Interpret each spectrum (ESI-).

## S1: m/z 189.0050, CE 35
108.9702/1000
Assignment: Ion formula probably C7H7O4S-. The selected precursor is its M+2 isotope peak.

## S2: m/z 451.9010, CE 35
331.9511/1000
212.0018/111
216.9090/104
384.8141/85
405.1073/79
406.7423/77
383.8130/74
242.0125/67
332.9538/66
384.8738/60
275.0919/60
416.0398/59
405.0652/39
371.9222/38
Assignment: Likely inorganic or metal-containing ion. Confidence 0.80.

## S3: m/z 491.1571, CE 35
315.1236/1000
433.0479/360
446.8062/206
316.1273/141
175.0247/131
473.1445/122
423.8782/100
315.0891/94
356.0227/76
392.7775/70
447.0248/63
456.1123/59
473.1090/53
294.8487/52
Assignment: Ion formula probably C24H27O11-. Confidence 0.59.
Peak formulas, by exact mass: 175.0247 C6H7O6-; 315.1236 C18H19O5- (C6H8O6 lost); 473.1445 C24H25O10- (H2O lost)

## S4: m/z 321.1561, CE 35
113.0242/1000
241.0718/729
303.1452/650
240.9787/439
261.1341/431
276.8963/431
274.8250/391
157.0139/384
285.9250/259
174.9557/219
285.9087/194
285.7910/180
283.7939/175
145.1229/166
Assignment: Ion formula probably C14H25O8-. Confidence 0.86.
Peak formulas, by exact mass: 113.0242 C5H5O3-; 145.1229 C8H17O2- (C6H8O6 lost); 157.0139 C6H5O5- (C8H20O3 lost); 241.0718 C11H13O6- (C3H12O2 lost); 261.1341 C12H21O6- (C2H4O2 lost); 303.1452 C14H23O7- (H2O lost)

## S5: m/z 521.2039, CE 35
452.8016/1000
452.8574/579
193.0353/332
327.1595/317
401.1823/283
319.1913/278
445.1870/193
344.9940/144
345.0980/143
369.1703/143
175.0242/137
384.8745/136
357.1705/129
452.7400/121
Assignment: Ion formula probably C26H33O11-. Some main peaks are unassigned, so the spectrum may be mixed.

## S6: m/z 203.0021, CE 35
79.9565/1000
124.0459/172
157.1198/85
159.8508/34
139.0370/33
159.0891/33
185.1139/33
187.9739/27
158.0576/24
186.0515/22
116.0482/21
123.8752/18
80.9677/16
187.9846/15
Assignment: Likely formula C7H8O5S ([M-H]-, ion C7H7O5S-). Confidence 0.89.

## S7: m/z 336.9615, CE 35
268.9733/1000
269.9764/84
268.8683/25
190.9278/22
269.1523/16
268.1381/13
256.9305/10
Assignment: Likely inorganic or metal-containing ion. Confidence 0.80.

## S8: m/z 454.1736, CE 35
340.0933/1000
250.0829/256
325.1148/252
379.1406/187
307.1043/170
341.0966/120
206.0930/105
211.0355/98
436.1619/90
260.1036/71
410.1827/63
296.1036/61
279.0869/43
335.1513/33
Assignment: Ion formula probably C22H24N5O6-. Confidence 0.66.
Peak formulas, by exact mass: 206.0930 C10H12N3O2-; 211.0355 C8H7N2O5-; 250.0829 C11H12N3O4-; 260.1036 C13H14N3O3- (C9H10N2O3 lost); 279.0869 C14H15O6- (C8H9N5 lost); 296.1036 C16H14N3O3- (C6H10N2O3 lost); 307.1043 C13H15N4O5- (C9H9NO lost); 325.1148 C13H17N4O6- (C9H7N lost); 340.0933 C17H14N3O5- (C5H10N2O lost); 379.1406 C20H19N4O4- (C2H5NO2 lost); 410.1827 C21H24N5O4- (CO2 lost); 436.1619 C22H22N5O5- (H2O lost)

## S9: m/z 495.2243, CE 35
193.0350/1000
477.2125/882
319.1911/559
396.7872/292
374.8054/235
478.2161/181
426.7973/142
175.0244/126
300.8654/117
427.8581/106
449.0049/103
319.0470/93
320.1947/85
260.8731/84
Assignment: Ion formula probably C25H35O10-. Confidence 0.85.
Peak formulas, by exact mass: 175.0244 C6H7O6-; 193.0350 C6H9O7-; 319.1911 C19H27O4- (C6H8O6 lost); 477.2125 C25H33O9- (H2O lost)
Chance of each structure for C25H36O10 [M-H]-: Atractyligenin 2-glucuronide, C=C1C2CCC3C4(C)CC(OC5OC(C(=O)O)C(O)C(O)C5O)CC(C(=O)O)C4CCC3(C2)C1O 15%; other 85%

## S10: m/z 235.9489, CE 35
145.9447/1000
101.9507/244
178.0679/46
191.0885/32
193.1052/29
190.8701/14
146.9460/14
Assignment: Likely inorganic or metal-containing ion. Confidence 0.80.

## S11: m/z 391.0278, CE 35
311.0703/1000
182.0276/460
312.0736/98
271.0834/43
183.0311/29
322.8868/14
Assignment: Ion formula probably C13H15N2O8S2-. Class: Carboxylic acids and derivatives. Confidence 0.53.
Peak formulas, by exact mass: 182.0276 C8H8NO2S-; 271.0834 C12H15O7- (CN2OS2 lost); 311.0703 C13H15N2O5S- (SO3 lost)
Chance of each structure for C13H16N2O8S2 [M-H]-: CC(=O)Nc1ccc(OS(=O)(=O)O)c(SCC(NC(C)=O)C(=O)O)c1 (in silico) 8%; Epithienamycin E, CC(=O)NC=CSC1=C(C(=O)O)N2C(=O)C(C(C)OS(=O)(=O)O)C2C1 7%; other 85%

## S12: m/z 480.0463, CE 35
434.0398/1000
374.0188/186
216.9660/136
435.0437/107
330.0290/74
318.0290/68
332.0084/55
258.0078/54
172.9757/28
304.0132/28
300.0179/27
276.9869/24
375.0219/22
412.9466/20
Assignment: Ion formula probably C16H18NO14S-. Confidence 0.56.
Peak formulas, by exact mass: 216.9660 C3H5O9S-; 258.0078 C9H8NO6S-; 318.0290 C11H12NO8S- (C5H6O6 lost); 330.0290 C12H12NO8S- (C4H6O6 lost); 332.0084 C11H10NO9S- (C5H8O5 lost); 374.0188 C13H12NO10S- (C3H6O4 lost); 434.0398 C15H16NO12S- (CH2O2 lost)

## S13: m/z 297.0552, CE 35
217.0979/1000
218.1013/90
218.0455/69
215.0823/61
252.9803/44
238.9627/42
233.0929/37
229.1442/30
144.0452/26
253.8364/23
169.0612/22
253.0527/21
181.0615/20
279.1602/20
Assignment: Tentatively CC(=O)NCCc1c[nH]c2ccc(OS(=O)(=O)O)cc12 (C12H14N2O5S, [M-H]-). Confidence 0.65.
Peak formulas, by exact mass: 215.0823 C12H11N2O2- (H2O3S lost); 217.0979 C12H13N2O2- (SO3 lost); 218.0455 C11H8NO4- (CH5NOS lost)

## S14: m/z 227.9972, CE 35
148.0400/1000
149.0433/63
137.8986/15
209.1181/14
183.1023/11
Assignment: Likely formula C8H7NO5S ([M-H]-, ion C8H6NO5S-). Confidence 0.74.
Peak formulas, by exact mass: 148.0400 C8H6NO2- (SO3 lost)

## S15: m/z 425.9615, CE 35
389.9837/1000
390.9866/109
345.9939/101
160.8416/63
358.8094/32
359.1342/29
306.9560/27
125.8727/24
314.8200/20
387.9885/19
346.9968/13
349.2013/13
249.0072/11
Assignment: Likely inorganic or metal-containing ion. Confidence 0.65.
